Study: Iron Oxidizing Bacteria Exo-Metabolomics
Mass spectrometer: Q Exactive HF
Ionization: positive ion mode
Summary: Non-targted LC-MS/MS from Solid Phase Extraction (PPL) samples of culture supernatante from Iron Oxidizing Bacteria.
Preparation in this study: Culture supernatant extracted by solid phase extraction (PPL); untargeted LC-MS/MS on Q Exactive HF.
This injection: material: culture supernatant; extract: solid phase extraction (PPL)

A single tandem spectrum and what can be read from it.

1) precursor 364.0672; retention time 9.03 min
74.0970|104
79.0548|66 "C6H7+"
105.0702|260 "C8H9+"
133.0649|338 "C9H9O+"
161.0597|1000 "C10H9O2+"
167.9936|908 "C7H6NS2+ (loss of C10H12O4)"
179.0703|104 "C10H11O3+ (loss of C7H7NOS2)"
258.0223|51 "C13H8NO3S+ (loss of C4H10OS)"
270.0221|54 "C14H8NO3S+ (loss of C3H10OS)"
272.0568|76 "C15H14NS2+ (loss of C2H4O4)"
294.1122|60
302.0665|72
312.0682|64
346.0565|707
Assignment: Likely formula C17H17NO4S2 ([M+H]+, ion C17H18NO4S2+).
